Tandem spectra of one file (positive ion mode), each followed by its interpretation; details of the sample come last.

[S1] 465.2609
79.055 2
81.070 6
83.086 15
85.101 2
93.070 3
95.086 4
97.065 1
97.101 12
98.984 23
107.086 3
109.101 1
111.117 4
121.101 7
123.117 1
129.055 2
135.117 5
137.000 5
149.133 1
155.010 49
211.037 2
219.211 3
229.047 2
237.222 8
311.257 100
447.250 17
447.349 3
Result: Ion formula probably C22H42O8P+. (p = 0.81). It comes off at 651 s.
Peak assignments: 447.250 C22H40O7P+ loss of H2O | 311.257 C19H35O3+ loss of C3H7O5P | 237.222 C16H29O+ | 155.010 C3H8O5P+ | 137.000 C3H6O4P+ | 135.117 C10H15+ | 121.101 C9H13+ | 111.117 C8H15+ | 98.984 H4O4P+ | 97.101 C7H13+ | 95.086 C7H11+ | 83.086 C6H11+ | 81.070 C6H9+

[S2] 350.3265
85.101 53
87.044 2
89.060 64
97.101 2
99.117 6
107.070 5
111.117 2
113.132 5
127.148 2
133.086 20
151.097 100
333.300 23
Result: [M+NH4]+ of C19H40O4; a weak lead is 2-[2-(2-tridecoxyethoxy)ethoxy]ethanol, CCCCCCCCCCCCCOCCOCCOCCO or something close to it. Likely class: Organooxygen compounds. (p = 0.57). It comes off at 652 s.
Peak assignments: 333.300 C19H41O4+ loss of NH3 | 151.097 C6H15O4+ loss of C13H29N | 113.132 C8H17+ | 107.070 C4H11O3+ | 99.117 C7H15+ | 85.101 C6H13+
Candidates for C19H40O4 [M+NH4]+, with the chance of each: 2-[2-(2-tridecoxyethoxy)ethoxy]ethanol, CCCCCCCCCCCCCOCCOCCOCCO (0.57) | other (0.43)

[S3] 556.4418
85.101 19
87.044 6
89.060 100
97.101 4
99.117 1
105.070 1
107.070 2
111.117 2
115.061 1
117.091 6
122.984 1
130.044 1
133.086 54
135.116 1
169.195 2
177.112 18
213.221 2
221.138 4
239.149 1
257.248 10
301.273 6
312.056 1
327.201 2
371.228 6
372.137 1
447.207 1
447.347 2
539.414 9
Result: [M+NH4]+ of C28H58O9; a weak lead is Octaethylene glycol monododecyl ether, CCCCCCCCCCCCOCCOCCOCCOCCOCCOCCOCCOCCO or something close to it. (p = 0.58). It comes off at 652 s.
Peak assignments: 371.228 C16H35O9+ loss of C12H27N | 257.248 C16H33O2+ | 221.138 C10H21O5+ | 177.112 C8H17O4+ | 133.086 C6H13O3+ | 117.091 C6H13O2+ | 97.101 C7H13+ | 89.060 C4H9O2+ | 87.044 C4H7O2+ | 85.101 C6H13+
Candidates for C28H58O9 [M+NH4]+, with the chance of each: Octaethylene glycol monododecyl ether, CCCCCCCCCCCCOCCOCCOCCOCCOCCOCCOCCOCCO (0.58) | other (0.42)

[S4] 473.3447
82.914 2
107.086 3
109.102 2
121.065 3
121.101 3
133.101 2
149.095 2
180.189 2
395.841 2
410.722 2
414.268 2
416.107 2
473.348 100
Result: Ion C24H50NaO7+, likely [M+Na]+ of C24H50O7; structure open. Another ion of the same compound would help confirm this. (p = 0.78). It comes off at 654 s.
Peak assignments: 473.348 C24H50NaO7+ precursor | 149.095 C10H13O+ | 133.101 C10H13+ | 121.101 C9H13+ | 121.065 C8H9O+ | 109.102 C8H13+ | 107.086 C8H11+

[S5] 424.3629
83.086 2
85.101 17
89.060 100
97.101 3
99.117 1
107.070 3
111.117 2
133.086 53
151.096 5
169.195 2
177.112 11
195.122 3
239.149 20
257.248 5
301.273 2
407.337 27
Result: [M+NH4]+ of C22H46O6; probably Laureth-5, CCCCCCCCCCCCOCCOCCOCCOCCOCCO or a near isomer. (p = 0.82). It comes off at 654 s.
Peak assignments: 407.337 C22H47O6+ loss of NH3 | 239.149 C10H23O6+ loss of C12H27N | 151.096 C6H15O4+ | 85.101 C6H13+
Candidates for C22H46O6 [M+NH4]+, with the chance of each: Laureth-5, CCCCCCCCCCCCOCCOCCOCCOCCOCCO (0.82) | other (0.18)

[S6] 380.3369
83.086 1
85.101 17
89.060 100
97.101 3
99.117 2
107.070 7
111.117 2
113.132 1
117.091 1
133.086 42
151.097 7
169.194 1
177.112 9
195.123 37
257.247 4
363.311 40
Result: [M+NH4]+ of C20H42O5; probably 3,6,9,12-Tetraoxatetracosan-1-ol, CCCCCCCCCCCCOCCOCCOCCOCCO or a near isomer. (p = 0.83). It comes off at 655 s.
Peak assignments: 363.311 C20H43O5+ loss of NH3 | 195.123 C8H19O5+ loss of C12H27N | 151.097 C6H15O4+ | 107.070 C4H11O3+ | 85.101 C6H13+
Candidates for C20H42O5 [M+NH4]+, with the chance of each: 3,6,9,12-Tetraoxatetracosan-1-ol, CCCCCCCCCCCCOCCOCCOCCOCCO (0.83) | 2-[2-[2-[2-(3-methylundecoxy)ethoxy]ethoxy]ethoxy]ethanol, CCCCCCCCC(C)CCOCCOCCOCCOCCO (0.06) | other (0.11)

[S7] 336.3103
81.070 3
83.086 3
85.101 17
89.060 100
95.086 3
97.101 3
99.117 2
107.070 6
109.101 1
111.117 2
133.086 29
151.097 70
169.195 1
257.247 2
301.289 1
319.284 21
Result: [M+NH4]+ of C18H38O4; probably Triethylene Glycol Monododecyl Ether, CCCCCCCCCCCCOCCOCCOCCO or a near isomer. (p = 0.72). It comes off at 655 s.
Peak assignments: 319.284 C18H39O4+ loss of NH3 | 151.097 C6H15O4+ loss of C12H27N | 107.070 C4H11O3+ | 85.101 C6H13+
Candidates for C18H38O4 [M+NH4]+, with the chance of each: Triethylene Glycol Monododecyl Ether, CCCCCCCCCCCCOCCOCCOCCO (0.72) | 2-[2-[2-(10-methylundecoxy)ethoxy]ethoxy]ethanol, CC(C)CCCCCCCCCOCCOCCOCCO (0.06) | 2-[2-[2-(3-methylundecoxy)ethoxy]ethoxy]ethanol, CCCCCCCCC(C)CCOCCOCCOCCO (0.05) | 2-[2-[2-(9-methylundecoxy)ethoxy]ethoxy]ethanol, CCC(C)CCCCCCCCOCCOCCOCCO (0.04) | 2-[2-[2-(5-methylundecoxy)ethoxy]ethoxy]ethanol, CCCCCCC(C)CCCCOCCOCCOCCO (0.03) | other (0.10)

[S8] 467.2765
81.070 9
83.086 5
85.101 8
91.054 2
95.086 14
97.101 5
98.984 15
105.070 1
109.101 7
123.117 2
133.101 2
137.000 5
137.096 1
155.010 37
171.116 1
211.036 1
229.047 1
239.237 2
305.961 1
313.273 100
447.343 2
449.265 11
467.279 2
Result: Ion formula probably C22H44O8P+. (p = 0.68). It comes off at 656 s.
Peak assignments: 467.279 C22H44O8P+ precursor | 449.265 C22H42O7P+ loss of H2O | 313.273 C19H37O3+ loss of C3H7O5P | 155.010 C3H8O5P+ | 137.000 C3H6O4P+ | 109.101 C8H13+ | 98.984 H4O4P+ | 97.101 C7H13+ | 95.086 C7H11+ | 85.101 C6H13+ | 83.086 C6H11+ | 81.070 C6H9+

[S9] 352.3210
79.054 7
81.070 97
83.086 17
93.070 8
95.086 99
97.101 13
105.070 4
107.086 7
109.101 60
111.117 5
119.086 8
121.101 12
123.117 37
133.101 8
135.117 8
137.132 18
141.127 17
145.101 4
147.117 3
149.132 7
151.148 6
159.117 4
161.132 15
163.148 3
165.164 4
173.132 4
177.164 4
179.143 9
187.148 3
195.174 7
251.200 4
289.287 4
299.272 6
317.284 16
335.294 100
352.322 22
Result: A weak lead: FA 22:3, C22H38O2, [M+NH4]+. (p = 0.55). It comes off at 659 s.
Peak assignments: 352.322 C22H42NO2+ precursor | 335.294 C22H39O2+ loss of NH3 | 317.284 C22H37O+ loss of H2O + NH3 | 299.272 C22H35+ loss of 2 H2O + NH3 | 251.200 C16H27O2+ loss of C6H15N | 195.174 C13H23O+ loss of C9H19NO | 179.143 C12H19O+ loss of C10H23NO | 177.164 C13H21+ loss of C9H21NO2 | 173.132 C13H17+ loss of C9H25NO2 | 161.132 C12H17+ loss of C10H25NO2 | 151.148 C11H19+ | 149.132 C11H17+ | 145.101 C11H13+ | 141.127 C9H17O+ | 137.132 C10H17+ | 135.117 C10H15+ | 133.101 C10H13+ | 123.117 C9H15+ | 121.101 C9H13+ | 119.086 C9H11+ | 111.117 C8H15+ | 109.101 C8H13+ | 107.086 C8H11+ | 105.070 C8H9+ | 97.101 C7H13+ | 95.086 C7H11+ | 93.070 C7H9+ | 83.086 C6H11+ | 81.070 C6H9+ | 79.054 C6H7+

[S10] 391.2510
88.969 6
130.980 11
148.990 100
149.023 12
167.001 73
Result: Ion C20H39O5S+, likely [M+H]+ of C20H38O5S; structure open. (p = 0.88). It comes off at 659 s.
Peak assignments: 167.001 C4H7O5S+ | 148.990 C4H5O4S+ | 130.980 C4H3O3S+ | 88.969 C2HO2S+
Candidates for C20H38O5S [M+H]+, with the chance of each: CCCCC(CC)COC(=O)CS(=O)CC(=O)OCC(CC)CCCC (in silico) (0.13) | bis(2-ethylhexyl) 2-hydroxysulfanylbutanedioate, CCCCC(CC)COC(=O)CC(SO)C(=O)OCC(CC)CCCC (0.04) | other (0.83)

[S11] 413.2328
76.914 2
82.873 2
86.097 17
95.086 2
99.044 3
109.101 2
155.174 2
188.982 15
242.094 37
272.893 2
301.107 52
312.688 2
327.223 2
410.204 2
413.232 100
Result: Small ions: 99.044 C5H7O2+, 86.097 C5H12N+. It comes off at 659 s.

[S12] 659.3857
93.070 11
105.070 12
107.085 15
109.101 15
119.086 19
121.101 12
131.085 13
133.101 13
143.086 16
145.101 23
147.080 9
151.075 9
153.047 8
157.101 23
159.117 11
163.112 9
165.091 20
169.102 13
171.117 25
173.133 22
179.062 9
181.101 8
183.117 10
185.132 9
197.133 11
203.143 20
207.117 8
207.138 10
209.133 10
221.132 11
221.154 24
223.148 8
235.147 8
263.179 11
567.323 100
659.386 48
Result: Small ions: 173.133 C13H17+, 171.117 C13H15+, 163.112 C11H15O+, 159.117 C12H15+, 157.101 C12H13+, 145.101 C11H13+, 143.086 C11H11+, 133.101 C10H13+, 131.085 C10H11+, 121.101 C9H13+, 119.086 C9H11+, 109.101 C8H13+, 107.085 C8H11+, 105.070 C8H9+, 93.070 C7H9+. Candidate ion formulas, none certain: C31H55N4O11+ (score 0.26, explains 96%). It comes off at 662 s.

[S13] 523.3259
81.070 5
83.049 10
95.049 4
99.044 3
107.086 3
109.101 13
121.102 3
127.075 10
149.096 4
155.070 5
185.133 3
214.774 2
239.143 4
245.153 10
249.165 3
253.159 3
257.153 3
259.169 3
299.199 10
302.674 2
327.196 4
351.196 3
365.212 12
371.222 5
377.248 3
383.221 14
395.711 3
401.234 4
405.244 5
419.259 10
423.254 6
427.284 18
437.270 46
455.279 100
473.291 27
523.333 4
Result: Ion C29H47O8+, likely [M+H]+ of C29H46O8; structure open. (p = 0.88). It comes off at 666 s.
Peak assignments: 473.291 C28H41O6+ loss of CH6O2 | 455.279 C28H39O5+ loss of CH8O3 | 437.270 C28H37O4+ loss of CH10O4 | 427.284 C27H39O4+ loss of C2H8O4 | 423.254 C27H35O4+ loss of C2H12O4 | 419.259 C28H35O3+ loss of CH12O5 | 405.244 C27H33O3+ loss of C2H14O5 | 245.153 C16H21O2+ | 155.070 C8H11O3+ | 149.096 C10H13O+ | 127.075 C7H11O2+ | 109.101 C8H13+ | 95.049 C6H7O+ | 83.049 C5H7O+ | 81.070 C6H9+

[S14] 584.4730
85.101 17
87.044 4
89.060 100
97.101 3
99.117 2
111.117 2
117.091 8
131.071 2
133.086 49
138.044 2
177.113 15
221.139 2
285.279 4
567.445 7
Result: [M+NH4]+ of C30H62O9; a weak lead is CCCCCCCCCCCCCCOCCOCCOCCOCCOCCOCCOCCOCCO or something close to it. Likely class: Organooxygen compounds. (p = 0.65). It comes off at 679 s.
Peak assignments: 567.445 C30H63O9+ loss of NH3 | 177.113 C8H17O4+ | 133.086 C6H13O3+ | 117.091 C6H13O2+ | 89.060 C4H9O2+ | 85.101 C6H13+
Candidates for C30H62O9 [M+NH4]+, with the chance of each: CCCCCCCCCCCCCCOCCOCCOCCOCCOCCOCCOCCOCCO (0.65) | other (0.35)

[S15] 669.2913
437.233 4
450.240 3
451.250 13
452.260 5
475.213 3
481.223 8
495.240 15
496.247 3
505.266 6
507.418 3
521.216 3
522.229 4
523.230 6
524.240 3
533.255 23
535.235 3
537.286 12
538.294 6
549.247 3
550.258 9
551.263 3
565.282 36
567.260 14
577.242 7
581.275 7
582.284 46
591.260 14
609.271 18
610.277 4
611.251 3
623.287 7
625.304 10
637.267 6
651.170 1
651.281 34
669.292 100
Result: Ion formula probably C37H41N4O8+. (p = 0.65). It comes off at 679 s.
Peak assignments: 669.292 C37H41N4O8+ precursor | 651.281 C37H39N4O7+ loss of H2O | 637.267 C36H37N4O7+ loss of CH4O | 625.304 C36H41N4O6+ loss of CO2 | 623.287 C36H39N4O6+ loss of CH2O2 | 611.251 C34H35N4O7+ loss of C3H6O | 609.271 C35H37N4O6+ loss of C2H4O2 | 591.260 C35H35N4O5+ loss of C2H6O3 | 581.275 C34H37N4O5+ loss of C3H4O3 | 577.242 C31H35N3O8+• | 567.260 C33H35N4O5+ loss of C4H6O3 | 565.282 C34H37N4O4+ loss of C3H4O4 | 550.258 C35H36NO5+ loss of C2H5N3O3 | 549.247 C32H37O8+ loss of C5H4N4 | 535.235 C32H31N4O4+ loss of C5H10O4 | 524.240 C28H34N3O7+ loss of C9H7NO | 523.230 C28H33N3O7+• | 522.229 C33H32NO5+ loss of C4H9N3O3 | 495.240 C30H31N4O3+ loss of C7H10O5 | 475.213 C30H27N4O2+ loss of C7H14O6 | 452.260 C31H34NO2+ | 451.250 C29H31N4O+

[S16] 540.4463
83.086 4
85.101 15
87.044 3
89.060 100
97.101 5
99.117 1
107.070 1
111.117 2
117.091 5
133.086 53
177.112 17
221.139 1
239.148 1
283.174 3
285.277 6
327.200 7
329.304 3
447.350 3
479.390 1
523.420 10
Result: [M+NH4]+ of C28H58O8; a weak lead is CCCCCCCCCCCCCCOCCOCCOCCOCCOCCOCCOCCO or something close to it. (p = 0.53). It comes off at 679 s.
Peak assignments: 523.420 C28H59O8+ loss of NH3 | 117.091 C6H13O2+ | 97.101 C7H13+ | 85.101 C6H13+ | 83.086 C6H11+
Candidates for C28H58O8 [M+NH4]+, with the chance of each: CCCCCCCCCCCCCCOCCOCCOCCOCCOCCOCCOCCO (0.53) | other (0.47)

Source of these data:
Source given for the study: environmental samples
Acquired on: Q Exactive
Study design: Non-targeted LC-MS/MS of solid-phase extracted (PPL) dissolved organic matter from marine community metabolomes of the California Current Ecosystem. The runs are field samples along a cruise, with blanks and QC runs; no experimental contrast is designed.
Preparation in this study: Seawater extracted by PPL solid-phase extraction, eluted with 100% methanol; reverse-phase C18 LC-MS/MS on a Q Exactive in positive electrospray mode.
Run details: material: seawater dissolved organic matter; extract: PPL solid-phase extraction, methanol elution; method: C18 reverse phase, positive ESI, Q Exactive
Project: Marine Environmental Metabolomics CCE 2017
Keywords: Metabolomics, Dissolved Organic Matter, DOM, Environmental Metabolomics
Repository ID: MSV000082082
